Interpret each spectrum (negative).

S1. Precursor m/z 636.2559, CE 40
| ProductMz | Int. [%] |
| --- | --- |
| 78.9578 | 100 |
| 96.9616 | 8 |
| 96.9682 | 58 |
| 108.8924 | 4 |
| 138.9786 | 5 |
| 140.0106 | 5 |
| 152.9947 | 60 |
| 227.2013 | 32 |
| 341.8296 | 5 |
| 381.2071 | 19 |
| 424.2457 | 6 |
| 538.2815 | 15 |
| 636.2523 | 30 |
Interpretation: Candidate ion formulas, none certain: C31H43NO11P- (score 0.23, explains 87%). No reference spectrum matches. RT 8.6 min.

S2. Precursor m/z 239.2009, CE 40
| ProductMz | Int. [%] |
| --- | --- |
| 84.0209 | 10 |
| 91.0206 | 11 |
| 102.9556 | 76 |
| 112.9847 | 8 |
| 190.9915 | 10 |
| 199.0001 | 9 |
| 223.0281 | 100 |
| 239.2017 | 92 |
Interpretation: Ion formula probably C15H27O2-. May be an in-source fragment. Some main peaks are unassigned, so the spectrum may be mixed. The spectrum may be mixed. RT 8.6 min.

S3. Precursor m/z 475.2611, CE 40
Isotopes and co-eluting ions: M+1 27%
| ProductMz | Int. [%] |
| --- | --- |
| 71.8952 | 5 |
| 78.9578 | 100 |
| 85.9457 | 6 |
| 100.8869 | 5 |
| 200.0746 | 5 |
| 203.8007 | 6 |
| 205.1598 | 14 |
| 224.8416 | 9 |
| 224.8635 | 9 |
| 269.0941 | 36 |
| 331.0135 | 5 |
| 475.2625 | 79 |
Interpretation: Candidate ion formulas, none certain: C27H40O5P- (score 0.21, explains 55%). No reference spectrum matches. RT 8.6 min.

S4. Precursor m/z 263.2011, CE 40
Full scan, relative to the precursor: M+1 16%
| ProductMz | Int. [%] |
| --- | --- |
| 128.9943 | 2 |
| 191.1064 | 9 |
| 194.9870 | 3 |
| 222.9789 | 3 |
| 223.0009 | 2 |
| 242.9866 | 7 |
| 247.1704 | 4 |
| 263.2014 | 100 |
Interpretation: Likely formula C17H28O2 ([M-H]-, ion C17H27O2-). RT 8.6 min.

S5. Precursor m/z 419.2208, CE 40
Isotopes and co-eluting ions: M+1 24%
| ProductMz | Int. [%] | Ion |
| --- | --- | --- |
| 74.0158 | 5 |  |
| 205.8196 | 6 |  |
| 218.2722 | 12 |  |
| 245.2725 | 7 |  |
| 251.2011 | 100 | C16H27O2- |
| 387.0903 | 6 |  |
| 419.2194 | 10 | C20H36O7P- (precursor) |
Interpretation: Ion formula probably C20H36O7P-. This ion alone may not settle the call. RT 8.7 min.

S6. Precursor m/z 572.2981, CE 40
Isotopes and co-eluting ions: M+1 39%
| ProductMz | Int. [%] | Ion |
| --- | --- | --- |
| 78.9578 | 22 | O3P- |
| 140.0107 | 3 |  |
| 152.9948 | 9 |  |
| 196.0370 | 7 |  |
| 217.8137 | 4 |  |
| 217.8506 | 13 |  |
| 217.8913 | 10 |  |
| 217.9245 | 3 |  |
| 223.9559 | 3 |  |
| 224.8411 | 4 |  |
| 227.2011 | 100 | C14H27O2- |
| 267.2323 | 9 | C17H31O2- |
| 424.2468 | 77 |  |
| 425.2506 | 5 |  |
| 572.2985 | 11 | C26H48NNaO9P- (precursor) |
Interpretation: Likely formula C26H50NO9P ([M+Na-2H]-, ion C26H48NNaO9P-). This ion alone may not settle the call. RT 8.7 min.

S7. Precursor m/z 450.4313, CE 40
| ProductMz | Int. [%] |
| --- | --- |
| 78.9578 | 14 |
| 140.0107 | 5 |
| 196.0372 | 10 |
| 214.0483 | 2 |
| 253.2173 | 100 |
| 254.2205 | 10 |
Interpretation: Candidate ion formulas, none certain: C29H56NO2- (score 0.57, explains 37%). The first would be C29H57NO2 as [M-H]-. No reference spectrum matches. The spectrum may be mixed. RT 8.7 min.

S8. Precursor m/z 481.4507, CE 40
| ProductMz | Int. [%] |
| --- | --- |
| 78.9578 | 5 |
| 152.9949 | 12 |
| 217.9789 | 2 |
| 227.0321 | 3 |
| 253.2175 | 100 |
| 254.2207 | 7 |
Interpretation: Candidate ion formulas, none certain: C28H57N4O2- (score 0.09, explains 40%). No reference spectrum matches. The spectrum may be mixed. RT 8.8 min.

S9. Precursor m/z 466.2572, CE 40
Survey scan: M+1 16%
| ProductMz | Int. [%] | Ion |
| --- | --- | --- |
| 78.9577 | 14 | O3P- |
| 152.9944 | 13 | C3H6O5P- |
| 227.1749 | 4 |  |
| 227.2010 | 100 | C14H27O2- |
| 227.2212 | 2 |  |
| 228.2045 | 14 |  |
| 229.2059 | 4 |  |
| 230.2102 | 6 | C13H28NO2- |
| 238.0474 | 3 |  |
| 267.2328 | 4 |  |
| 268.2367 | 3 |  |
| 269.2088 | 3 |  |
| 269.2391 | 5 |  |
| 396.2211 | 2 |  |
| 398.2296 | 11 | C17H37NO7P- loss of C4H4O |
| 466.2563 | 49 | C21H41NO8P- (precursor) |
Interpretation: Tentatively the lipid PE 16:0 (C21H42NO8P, [M-H]-). RT 8.8 min.

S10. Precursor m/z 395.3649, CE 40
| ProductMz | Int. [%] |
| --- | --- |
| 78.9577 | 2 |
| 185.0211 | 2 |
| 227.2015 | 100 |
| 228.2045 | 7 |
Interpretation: Candidate ion formulas, none certain: C24H47N2O2- (score 0.35, explains 52%). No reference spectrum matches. The spectrum may be mixed. RT 8.8 min.

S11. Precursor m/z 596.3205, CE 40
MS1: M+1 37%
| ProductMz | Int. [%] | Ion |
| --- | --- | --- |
| 78.9577 | 19 | O3P- |
| 96.9679 | 3 |  |
| 122.0003 | 5 | C2H5NO3P- |
| 140.0099 | 2 |  |
| 152.9948 | 35 | C3H6O5P- |
| 196.0373 | 9 | C5H11NO5P- |
| 214.0469 | 3 |  |
| 267.2328 | 100 | C17H31O2- |
| 268.0579 | 8 | C8H15NO7P- |
| 268.2355 | 3 |  |
| 422.2363 | 3 |  |
| 464.2775 | 24 | C22H43NO7P- |
| 596.3199 | 46 | C27H51NO11P- (precursor) |
Interpretation: Likely formula C27H52NO11P ([M-H]-, ion C27H51NO11P-). Class: Glycerophospholipids. RT 8.9 min.

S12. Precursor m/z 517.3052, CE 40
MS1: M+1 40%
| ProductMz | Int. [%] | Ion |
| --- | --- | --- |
| 78.9578 | 9 | O3P- |
| 152.9948 | 6 | C3H6O5P- |
| 218.1290 | 7 |  |
| 218.1700 | 3 |  |
| 224.8314 | 3 |  |
| 224.8531 | 2 |  |
| 253.2179 | 13 |  |
| 267.2328 | 100 | C17H31O2- |
| 450.2638 | 7 |  |
| 517.3047 | 26 | C25H46N2O7P- (precursor) |
Interpretation: Ion formula probably C25H46N2O7P-. This ion alone may not settle the call. RT 8.9 min.

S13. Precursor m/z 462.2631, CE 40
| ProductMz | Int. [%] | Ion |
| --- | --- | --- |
| 78.9578 | 3 |  |
| 110.9840 | 3 |  |
| 185.0211 | 2 |  |
| 227.2014 | 100 | C14H27O2- |
| 295.2636 | 2 |  |
| 395.2199 | 40 | C18H36O7P- loss of C4H5N |
Interpretation: Ion formula probably C22H41NO7P-. This ion alone may not settle the call. RT 8.9 min.

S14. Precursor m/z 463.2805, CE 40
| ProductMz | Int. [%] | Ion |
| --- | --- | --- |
| 78.9578 | 5 | O3P- |
| 110.9840 | 3 |  |
| 167.0105 | 2 |  |
| 185.0212 | 3 |  |
| 227.2018 | 100 | C14H27O2- |
| 228.2050 | 3 |  |
| 267.2331 | 44 | C17H31O2- |
| 295.2638 | 2 |  |
| 395.2202 | 40 | C18H36O7P- loss of C5H8 |
| 396.2240 | 2 |  |
Interpretation: Likely formula C23H45O7P ([M-H]-, ion C23H44O7P-). Class: Glycerophospholipids. A better scan would help confirm this. The spectrum may be mixed. RT 8.9 min.

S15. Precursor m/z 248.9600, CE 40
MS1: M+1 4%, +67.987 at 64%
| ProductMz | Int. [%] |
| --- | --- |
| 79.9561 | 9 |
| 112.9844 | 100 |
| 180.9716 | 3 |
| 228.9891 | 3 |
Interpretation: Ion formula probably C10H2O6P-. May be an in-source fragment. Some main peaks are unassigned, so the spectrum may be mixed. RT 8.9 min.

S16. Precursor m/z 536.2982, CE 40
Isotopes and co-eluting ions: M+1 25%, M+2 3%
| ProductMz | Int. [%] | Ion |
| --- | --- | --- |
| 78.9578 | 31 | O3P- |
| 96.9685 | 3 |  |
| 152.9949 | 100 | C3H6O5P- |
| 267.2330 | 38 | C17H31O2- |
| 268.0593 | 12 |  |
| 407.2200 | 7 | C19H36O7P- |
| 536.3002 | 40 | C25H47NO9P- (precursor) |
Interpretation: Probably LPS 19:1, C25H48NO9P, as [M-H]-. RT 9.0 min.

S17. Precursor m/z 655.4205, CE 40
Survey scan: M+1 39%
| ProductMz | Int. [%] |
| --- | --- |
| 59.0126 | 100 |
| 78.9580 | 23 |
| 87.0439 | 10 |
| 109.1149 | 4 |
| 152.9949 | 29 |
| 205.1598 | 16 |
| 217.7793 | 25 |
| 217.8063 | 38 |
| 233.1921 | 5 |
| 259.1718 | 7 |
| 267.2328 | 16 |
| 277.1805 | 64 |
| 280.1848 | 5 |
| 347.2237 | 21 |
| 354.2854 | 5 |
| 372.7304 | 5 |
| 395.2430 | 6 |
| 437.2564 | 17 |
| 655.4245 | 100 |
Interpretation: No formula scored well. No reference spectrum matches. RT 9.0 min.

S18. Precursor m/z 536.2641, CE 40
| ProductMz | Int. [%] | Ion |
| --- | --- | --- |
| 78.9578 | 34 | O3P- |
| 96.9685 | 4 |  |
| 152.9949 | 100 | C3H6O5P- |
| 267.2330 | 41 | C17H31O2- |
| 268.0591 | 13 |  |
| 407.2206 | 11 |  |
Interpretation: Probably PS 18:1, C24H44NO10P, as [M-H]-. The spectrum may be mixed. RT 9.0 min.

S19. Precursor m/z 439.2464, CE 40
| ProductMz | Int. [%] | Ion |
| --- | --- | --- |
| 59.0126 | 36 | C2H3O2- |
| 78.9579 | 31 | O3P- |
| 110.9841 | 9 | CH4O4P- |
| 140.0109 | 6 |  |
| 152.9955 | 3 |  |
| 167.0111 | 11 | C4H8O5P- |
| 185.0212 | 6 | C4H10O6P- |
| 196.0378 | 10 |  |
| 197.0422 | 3 |  |
| 227.2031 | 2 |  |
| 241.2169 | 41 | C15H29O2- |
| 242.1913 | 5 |  |
| 242.2202 | 100 |  |
| 271.2275 | 51 | C16H31O3- |
| 272.2302 | 3 |  |
| 303.2365 | 3 |  |
| 318.3506 | 3 |  |
Interpretation: Ion formula probably C20H40O8P-. This ion alone may not settle the call. The spectrum may be mixed. RT 9.0 min.

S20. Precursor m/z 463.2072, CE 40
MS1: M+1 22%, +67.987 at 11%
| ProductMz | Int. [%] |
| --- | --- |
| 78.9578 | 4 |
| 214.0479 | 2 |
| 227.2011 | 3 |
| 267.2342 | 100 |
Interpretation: Ion formula probably C19H37NaO9P-. This ion alone may not settle the call. RT 9.0 min.

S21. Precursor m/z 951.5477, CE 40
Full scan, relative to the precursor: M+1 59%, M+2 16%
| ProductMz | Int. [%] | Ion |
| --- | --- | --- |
| 78.9577 | 5 | O3P- |
| 214.0478 | 3 |  |
| 267.2330 | 100 | C17H31O2- |
| 268.2358 | 4 |  |
| 464.2776 | 42 |  |
| 465.2808 | 2 |  |
| 951.5471 | 7 | C44H86N2NaO14P2- (precursor) |
Interpretation: Ion formula probably C44H86N2NaO14P2-. This ion alone may not settle the call. RT 9.0 min.

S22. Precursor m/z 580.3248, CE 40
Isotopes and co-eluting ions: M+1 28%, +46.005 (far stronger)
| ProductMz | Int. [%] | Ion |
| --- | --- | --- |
| 78.9578 | 18 | O3P- |
| 140.0103 | 3 |  |
| 152.9947 | 17 | C3H6O5P- |
| 196.0371 | 9 | C5H11NO5P- |
| 217.9040 | 8 |  |
| 267.2328 | 100 | C17H31O2- |
| 268.2369 | 8 |  |
| 464.2773 | 23 | C22H43NO7P- |
| 518.3078 | 2 |  |
| 580.3253 | 48 | C27H51NO10P- (precursor) |
Interpretation: Likely formula C27H52NO10P ([M-H]-, ion C27H51NO10P-). RT 9.1 min.

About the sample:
Source: Edwardsiella tarda
Acquired on: Agilent 6470A
Sample metadata: strain: ATCC 15947; time: 5 h; medium: M9 minimal medium; treatment: control (no arginine); material: Bacterial cells; sample source: Wild-type
Dataset: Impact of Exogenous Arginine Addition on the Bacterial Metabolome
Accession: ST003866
